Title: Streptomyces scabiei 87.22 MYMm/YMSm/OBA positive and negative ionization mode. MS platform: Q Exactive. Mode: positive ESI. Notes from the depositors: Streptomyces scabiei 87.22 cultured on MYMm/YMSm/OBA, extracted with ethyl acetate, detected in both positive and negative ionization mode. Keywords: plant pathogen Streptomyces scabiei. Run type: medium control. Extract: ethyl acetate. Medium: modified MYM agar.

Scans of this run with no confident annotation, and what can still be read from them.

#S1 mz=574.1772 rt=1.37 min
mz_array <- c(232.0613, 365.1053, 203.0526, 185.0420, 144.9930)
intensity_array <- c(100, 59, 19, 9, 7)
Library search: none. Formula: undetermined.

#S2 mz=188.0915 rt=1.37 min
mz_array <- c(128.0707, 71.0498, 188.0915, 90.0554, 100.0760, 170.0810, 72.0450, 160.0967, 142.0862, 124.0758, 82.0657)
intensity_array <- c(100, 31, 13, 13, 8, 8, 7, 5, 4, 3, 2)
Ion C8H14NO4+, likely [M+H]+ of C8H13NO4; structure open.
Assigned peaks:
m/z 71.0498 C4H7O+
m/z 72.0450 C3H6NO+
m/z 90.0554 C3H8NO2+
m/z 100.0760 C5H10NO+
m/z 128.0707 C6H10NO2+
m/z 160.0967 C7H14NO3+
m/z 170.0810 C8H12NO3+
m/z 188.0915 C8H14NO4+ precursor

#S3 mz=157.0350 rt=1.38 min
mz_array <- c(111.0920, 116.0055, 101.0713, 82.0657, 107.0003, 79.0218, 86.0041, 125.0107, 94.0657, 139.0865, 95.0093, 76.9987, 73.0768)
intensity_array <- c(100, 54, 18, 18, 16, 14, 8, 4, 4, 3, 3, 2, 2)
The ion is C4H13O2S2+. A better scan would help confirm this. Some main peaks are unassigned, so the spectrum may be mixed.

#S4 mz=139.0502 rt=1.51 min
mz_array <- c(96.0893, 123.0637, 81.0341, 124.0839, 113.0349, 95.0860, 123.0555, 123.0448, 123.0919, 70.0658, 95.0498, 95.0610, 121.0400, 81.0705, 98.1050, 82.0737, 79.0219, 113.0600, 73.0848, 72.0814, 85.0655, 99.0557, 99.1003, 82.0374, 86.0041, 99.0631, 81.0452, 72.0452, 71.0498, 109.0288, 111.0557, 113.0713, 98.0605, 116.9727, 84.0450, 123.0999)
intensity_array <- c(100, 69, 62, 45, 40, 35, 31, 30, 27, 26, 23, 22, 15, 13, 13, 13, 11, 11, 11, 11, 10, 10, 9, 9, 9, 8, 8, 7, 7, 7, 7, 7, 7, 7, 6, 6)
Ion formula probably C6H7N2O2+. Some main peaks are unassigned, so the spectrum may be mixed.

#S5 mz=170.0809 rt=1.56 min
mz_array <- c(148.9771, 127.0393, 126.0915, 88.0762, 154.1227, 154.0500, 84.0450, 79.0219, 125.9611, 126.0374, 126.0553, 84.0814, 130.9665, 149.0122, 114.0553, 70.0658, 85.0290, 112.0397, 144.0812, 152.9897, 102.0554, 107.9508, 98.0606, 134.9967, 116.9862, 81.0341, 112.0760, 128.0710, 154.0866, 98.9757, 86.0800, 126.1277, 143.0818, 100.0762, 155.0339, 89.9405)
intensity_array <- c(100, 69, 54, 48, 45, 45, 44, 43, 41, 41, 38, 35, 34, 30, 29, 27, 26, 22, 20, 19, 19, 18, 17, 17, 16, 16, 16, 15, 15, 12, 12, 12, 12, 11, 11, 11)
Ion formula probably C8H12NO3+.
Assigned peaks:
m/z 70.0658 C4H8N+
m/z 81.0341 C5H5O+
m/z 84.0450 C4H6NO+
m/z 84.0814 C5H10N+
m/z 85.0290 C4H5O2+
m/z 88.0762 C4H10NO+
m/z 98.0606 C5H8NO+
m/z 100.0762 C5H10NO+
m/z 102.0554 C4H8NO2+
m/z 112.0397 C5H6NO2+
m/z 112.0760 C6H10NO+
m/z 114.0553 C5H8NO2+
m/z 126.0553 C6H8NO2+
m/z 126.0915 C7H12NO+
m/z 127.0393 C6H7O3+
m/z 128.0710 C6H10NO2+
m/z 154.0500 C7H8NO3+

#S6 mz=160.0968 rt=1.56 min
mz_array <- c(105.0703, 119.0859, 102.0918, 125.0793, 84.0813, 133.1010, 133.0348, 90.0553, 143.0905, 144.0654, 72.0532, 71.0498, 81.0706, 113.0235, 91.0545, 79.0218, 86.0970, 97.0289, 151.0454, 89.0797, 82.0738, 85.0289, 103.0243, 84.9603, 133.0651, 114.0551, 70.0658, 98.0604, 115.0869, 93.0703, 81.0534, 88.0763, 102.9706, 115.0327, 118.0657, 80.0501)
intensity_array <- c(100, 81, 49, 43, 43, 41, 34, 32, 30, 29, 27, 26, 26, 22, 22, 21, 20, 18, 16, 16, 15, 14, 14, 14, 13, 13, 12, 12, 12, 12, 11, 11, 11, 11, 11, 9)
Ion formula probably C7H14NO3+. Some main peaks are unassigned, so the spectrum may be mixed.

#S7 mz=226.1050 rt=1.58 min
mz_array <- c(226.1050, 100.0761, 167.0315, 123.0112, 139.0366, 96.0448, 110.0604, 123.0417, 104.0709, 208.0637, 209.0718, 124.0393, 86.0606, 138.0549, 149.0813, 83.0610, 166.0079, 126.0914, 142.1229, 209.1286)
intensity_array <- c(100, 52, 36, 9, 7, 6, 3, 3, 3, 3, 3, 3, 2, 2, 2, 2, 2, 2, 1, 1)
Ion C9H17NNaO4+, likely [M+Na]+ of C9H17NO4; structure open.
Assigned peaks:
m/z 86.0606 C4H8NO+
m/z 96.0448 C5H6NO+
m/z 100.0761 C5H10NO+
m/z 104.0709 C4H10NO2+
m/z 110.0604 C6H8NO+
m/z 123.0417 C5H8NaO2+
m/z 124.0393 C6H6NO2+
m/z 138.0549 C7H8NO2+
m/z 139.0366 C5H8NaO3+
m/z 167.0315 C6H8NaO4+
m/z 226.1050 C9H17NNaO4+ precursor

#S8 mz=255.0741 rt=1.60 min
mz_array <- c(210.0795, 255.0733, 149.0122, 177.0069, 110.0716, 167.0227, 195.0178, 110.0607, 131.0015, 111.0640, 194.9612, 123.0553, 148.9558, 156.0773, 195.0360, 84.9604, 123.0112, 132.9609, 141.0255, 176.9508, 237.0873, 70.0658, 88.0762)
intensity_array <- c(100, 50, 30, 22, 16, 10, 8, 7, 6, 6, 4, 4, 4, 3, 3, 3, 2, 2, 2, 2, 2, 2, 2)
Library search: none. Formula: undetermined. Low-mass fragments fit 110.0716 C5H8N3+, 110.0607 C6H8NO+. Possible markers: 110.0716 (histidine immonium).

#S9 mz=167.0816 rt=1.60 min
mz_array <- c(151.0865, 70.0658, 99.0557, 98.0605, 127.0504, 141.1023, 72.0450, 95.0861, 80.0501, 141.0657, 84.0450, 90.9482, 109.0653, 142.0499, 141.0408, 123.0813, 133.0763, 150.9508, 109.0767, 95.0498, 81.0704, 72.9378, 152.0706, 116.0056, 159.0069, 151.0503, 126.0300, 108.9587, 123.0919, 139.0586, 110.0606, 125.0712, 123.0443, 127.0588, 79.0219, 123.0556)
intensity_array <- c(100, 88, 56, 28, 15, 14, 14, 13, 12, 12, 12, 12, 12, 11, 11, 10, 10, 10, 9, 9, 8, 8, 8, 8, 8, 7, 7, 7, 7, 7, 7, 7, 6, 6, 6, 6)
The ion is C8H11N2O2+.
Assigned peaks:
m/z 70.0658 C4H8N+
m/z 72.0450 C3H6NO+
m/z 80.0501 C5H6N+
m/z 81.0704 C6H9+
m/z 84.0450 C4H6NO+
m/z 95.0498 C6H7O+
m/z 95.0861 C7H11+
m/z 98.0605 C5H8NO+
m/z 99.0557 C4H7N2O+
m/z 109.0653 C7H9O+
m/z 109.0767 C6H9N2+
m/z 110.0606 C6H8NO+
m/z 123.0443 C7H7O2+
m/z 123.0556 C6H7N2O+
m/z 123.0919 C7H11N2+
m/z 125.0712 C6H9N2O+
m/z 127.0504 C5H7N2O2+
m/z 141.0657 C6H9N2O2+
m/z 151.0503 C7H7N2O2+

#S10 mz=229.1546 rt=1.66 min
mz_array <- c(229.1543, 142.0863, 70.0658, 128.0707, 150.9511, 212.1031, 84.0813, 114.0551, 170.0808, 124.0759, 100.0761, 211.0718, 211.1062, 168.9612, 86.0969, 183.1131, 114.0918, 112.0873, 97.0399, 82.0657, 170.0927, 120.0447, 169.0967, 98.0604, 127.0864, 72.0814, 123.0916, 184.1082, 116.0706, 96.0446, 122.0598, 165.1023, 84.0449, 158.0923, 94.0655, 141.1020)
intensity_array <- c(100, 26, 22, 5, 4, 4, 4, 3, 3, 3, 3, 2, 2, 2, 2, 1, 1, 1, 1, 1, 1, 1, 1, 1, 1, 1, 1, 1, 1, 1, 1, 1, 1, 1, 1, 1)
[M]+ of C11H21N2O3; best candidate, uncertain: Tmap, CC(C(=O)N1CCCC1C(=O)[O-])[N+](C)(C)C. Class: Carboxylic acids and derivatives.
Candidates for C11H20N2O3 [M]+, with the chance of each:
Tmap, CC(C(=O)N1CCCC1C(=O)[O-])[N+](C)(C)C, p=0.66
none of these, p=0.34
Assigned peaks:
m/z 70.0658 C4H8N+
m/z 82.0657 C5H8N+
m/z 84.0813 C5H10N+
m/z 86.0969 C5H12N+
m/z 97.0399 C4H5N2O+
m/z 98.0604 C5H8NO+
m/z 100.0761 C5H10NO+
m/z 114.0551 C5H8NO2+
m/z 114.0918 C6H12NO+
m/z 120.0447 C7H6NO+
m/z 124.0759 C7H10NO+
m/z 128.0707 C6H10NO2+
m/z 142.0863 C7H12NO2+
m/z 169.0967 C8H13N2O2+
m/z 170.0808 C8H12NO3+
m/z 183.1131 C9H15N2O2+
m/z 229.1543 C11H21N2O3+ precursor

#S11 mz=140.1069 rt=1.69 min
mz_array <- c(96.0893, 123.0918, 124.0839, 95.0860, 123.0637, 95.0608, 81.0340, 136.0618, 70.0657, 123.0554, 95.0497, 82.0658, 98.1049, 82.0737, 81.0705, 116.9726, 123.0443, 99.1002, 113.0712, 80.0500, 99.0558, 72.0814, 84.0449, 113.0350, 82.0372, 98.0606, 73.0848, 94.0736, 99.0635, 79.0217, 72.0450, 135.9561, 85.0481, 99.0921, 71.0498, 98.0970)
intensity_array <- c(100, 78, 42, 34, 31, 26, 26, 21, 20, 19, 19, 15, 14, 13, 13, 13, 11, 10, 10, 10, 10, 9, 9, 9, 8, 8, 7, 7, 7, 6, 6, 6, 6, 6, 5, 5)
Ion C8H14NO+, likely [M+H]+ of C8H13NO; structure open. Some main peaks are unassigned, so the spectrum may be mixed.

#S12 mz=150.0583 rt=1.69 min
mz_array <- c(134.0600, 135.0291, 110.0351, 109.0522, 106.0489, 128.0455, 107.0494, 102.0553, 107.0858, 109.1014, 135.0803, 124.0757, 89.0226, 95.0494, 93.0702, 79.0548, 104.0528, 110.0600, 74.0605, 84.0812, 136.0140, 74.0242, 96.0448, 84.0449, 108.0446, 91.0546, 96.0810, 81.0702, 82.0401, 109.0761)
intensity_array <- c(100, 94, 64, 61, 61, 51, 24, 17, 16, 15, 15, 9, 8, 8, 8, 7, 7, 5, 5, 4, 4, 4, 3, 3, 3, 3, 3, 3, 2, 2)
Ion formula probably C5H12NO2S+. Some main peaks are unassigned, so the spectrum may be mixed.

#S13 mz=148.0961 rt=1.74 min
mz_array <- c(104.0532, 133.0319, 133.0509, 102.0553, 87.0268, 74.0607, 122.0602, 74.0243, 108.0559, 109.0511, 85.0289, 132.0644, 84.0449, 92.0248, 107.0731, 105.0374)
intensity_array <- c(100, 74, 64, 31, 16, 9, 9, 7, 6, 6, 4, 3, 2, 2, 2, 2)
The ion is C6H14NO3+. Some main peaks are unassigned, so the spectrum may be mixed.

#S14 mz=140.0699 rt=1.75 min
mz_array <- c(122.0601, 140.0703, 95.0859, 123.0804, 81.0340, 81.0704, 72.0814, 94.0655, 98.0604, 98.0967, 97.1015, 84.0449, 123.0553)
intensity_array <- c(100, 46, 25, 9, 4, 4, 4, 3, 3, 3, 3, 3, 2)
Ion C7H10NO2+, likely [M+H]+ of C7H9NO2; structure open.
Assigned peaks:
m/z 122.0601 C7H8NO+
m/z 140.0703 C7H10NO2+ precursor

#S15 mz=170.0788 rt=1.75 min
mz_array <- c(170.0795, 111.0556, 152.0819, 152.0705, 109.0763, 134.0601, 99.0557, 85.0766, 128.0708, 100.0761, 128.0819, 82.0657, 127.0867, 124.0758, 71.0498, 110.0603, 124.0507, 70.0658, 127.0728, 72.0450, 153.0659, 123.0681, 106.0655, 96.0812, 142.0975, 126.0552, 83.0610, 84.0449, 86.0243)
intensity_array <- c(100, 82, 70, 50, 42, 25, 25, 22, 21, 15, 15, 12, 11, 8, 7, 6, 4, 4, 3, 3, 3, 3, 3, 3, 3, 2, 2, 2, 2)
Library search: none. Formula: undetermined. Low-mass fragments fit 128.0819 C5H10N3O+, 128.0708 C6H10NO2+, 124.0507 C5H6N3O+, 111.0556 C5H7N2O+, 100.0761 C5H10NO+, 99.0557 C4H7N2O+.
